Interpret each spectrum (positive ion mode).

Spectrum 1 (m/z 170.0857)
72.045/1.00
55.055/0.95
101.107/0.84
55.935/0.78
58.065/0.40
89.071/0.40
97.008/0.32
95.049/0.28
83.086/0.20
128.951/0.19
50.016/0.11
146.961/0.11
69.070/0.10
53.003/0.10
No confident match or formula. Retention 6.5 min.

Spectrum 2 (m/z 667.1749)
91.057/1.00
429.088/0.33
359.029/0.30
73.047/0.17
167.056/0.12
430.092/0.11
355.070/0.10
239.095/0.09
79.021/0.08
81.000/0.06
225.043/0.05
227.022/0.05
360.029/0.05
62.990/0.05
Reads as siloxane background ion. Retention 0.4 min.

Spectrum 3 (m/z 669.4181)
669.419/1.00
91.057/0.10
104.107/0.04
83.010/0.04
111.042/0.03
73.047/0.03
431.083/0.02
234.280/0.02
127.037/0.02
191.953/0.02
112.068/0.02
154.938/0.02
Ion formula C34H62NaO11+; adduct and structure open. Another ion of the same compound would help confirm this. Retention 12.7 min.

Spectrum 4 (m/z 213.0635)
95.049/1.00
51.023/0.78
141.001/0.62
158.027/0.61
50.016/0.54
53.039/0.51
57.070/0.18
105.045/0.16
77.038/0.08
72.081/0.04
Fragments with one fitting formula: 105.045 C6H5N2+, 95.049 C6H7O+, 77.038 C6H5+, 57.070 C4H9+, 53.039 C4H5+, 51.023 C4H3+. Retention 2.8 min.

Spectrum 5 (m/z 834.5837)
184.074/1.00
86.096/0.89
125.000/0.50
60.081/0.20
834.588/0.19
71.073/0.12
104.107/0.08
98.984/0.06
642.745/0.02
Tentatively the lipid PC 36:2;O3 (C44H84NO11P, [M+H]+). Retention 11.8 min.
Assigned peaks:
m/z 60.081 C3H10N+
m/z 86.096 C5H12N+
m/z 98.984 H4O4P+
m/z 104.107 C5H14NO+
m/z 125.000 C2H6O4P+
m/z 184.074 C5H15NO4P+
m/z 834.588 C44H85NO11P+ (precursor)

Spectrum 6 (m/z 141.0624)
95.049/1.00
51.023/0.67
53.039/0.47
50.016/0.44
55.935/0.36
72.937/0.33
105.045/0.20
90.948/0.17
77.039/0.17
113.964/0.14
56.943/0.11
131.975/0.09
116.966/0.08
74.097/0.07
Not annotated. Retention 6.0 min.

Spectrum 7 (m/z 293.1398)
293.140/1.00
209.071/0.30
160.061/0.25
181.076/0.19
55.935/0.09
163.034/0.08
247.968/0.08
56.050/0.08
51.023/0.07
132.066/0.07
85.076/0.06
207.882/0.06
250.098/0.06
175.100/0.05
Fragments with one fitting formula: 85.076 C4H9N2+, 56.050 C3H6N+, 51.023 C4H3+. Retention 4.0 min.

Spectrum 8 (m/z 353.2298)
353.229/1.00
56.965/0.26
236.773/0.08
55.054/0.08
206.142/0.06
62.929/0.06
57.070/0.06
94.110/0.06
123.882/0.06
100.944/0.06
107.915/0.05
Fragments with one fitting formula: 57.070 C4H9+, 55.054 C4H7+. Retention 8.8 min.

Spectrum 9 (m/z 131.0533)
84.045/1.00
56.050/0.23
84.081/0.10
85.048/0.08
Ion formula probably C5H8NO3+. What was isolated is the M+1 isotope of that ion. Retention 1.5 min.

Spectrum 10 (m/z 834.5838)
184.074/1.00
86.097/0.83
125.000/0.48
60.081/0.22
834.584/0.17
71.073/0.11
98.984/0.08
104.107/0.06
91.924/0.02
Tentatively the lipid PC 36:2;O3 (C44H84NO11P, [M+H]+). Retention 12.2 min.
Assigned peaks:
m/z 60.081 C3H10N+
m/z 86.097 C5H12N+
m/z 98.984 H4O4P+
m/z 104.107 C5H14NO+
m/z 125.000 C2H6O4P+
m/z 184.074 C5H15NO4P+
m/z 834.584 C44H85NO11P+ (precursor)

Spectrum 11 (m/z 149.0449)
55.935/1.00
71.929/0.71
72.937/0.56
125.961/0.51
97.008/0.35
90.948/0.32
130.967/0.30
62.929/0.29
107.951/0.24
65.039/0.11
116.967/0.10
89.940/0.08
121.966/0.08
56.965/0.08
Unknown. Retention 0.8 min.

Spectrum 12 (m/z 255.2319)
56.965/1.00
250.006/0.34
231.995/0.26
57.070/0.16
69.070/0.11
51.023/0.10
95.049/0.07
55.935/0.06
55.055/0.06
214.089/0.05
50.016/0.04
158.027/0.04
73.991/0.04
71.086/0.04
Ion formula probably C16H31O2+. This spectrum alone may not be enough to confirm it. Much of the strong signal is not assigned to this ion. Retention 2.1 min.

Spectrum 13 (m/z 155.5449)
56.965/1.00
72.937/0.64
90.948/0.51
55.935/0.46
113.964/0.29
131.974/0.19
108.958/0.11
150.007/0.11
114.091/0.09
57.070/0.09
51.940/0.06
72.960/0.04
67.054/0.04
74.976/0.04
Reads as inorganic or metal-containing ion. Retention 5.2 min.

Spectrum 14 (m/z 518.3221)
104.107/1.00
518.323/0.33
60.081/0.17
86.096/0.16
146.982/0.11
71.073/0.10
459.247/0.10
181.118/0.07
Likely the lipid LPC 16:0 (C24H50NO7P, [M+Na]+). Retention 7.8 min.
Assigned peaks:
m/z 60.081 C3H10N+
m/z 86.096 C5H12N+
m/z 104.107 C5H14NO+
m/z 146.982 C2H5NaO4P+
m/z 459.247 C21H41NaO7P+
m/z 518.323 C24H50NNaO7P+ (precursor)

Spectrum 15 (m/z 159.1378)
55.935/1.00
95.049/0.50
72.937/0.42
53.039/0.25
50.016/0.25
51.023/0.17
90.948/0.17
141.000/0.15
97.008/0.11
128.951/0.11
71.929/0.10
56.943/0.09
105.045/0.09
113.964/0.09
Likely formula C9H18O2 ([M+H]+, ion C9H19O2+). Much of the strong signal is not assigned to this ion. Retention 0.7 min.

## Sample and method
Source: Homo sapiens
Acquired on: Q Exactive
This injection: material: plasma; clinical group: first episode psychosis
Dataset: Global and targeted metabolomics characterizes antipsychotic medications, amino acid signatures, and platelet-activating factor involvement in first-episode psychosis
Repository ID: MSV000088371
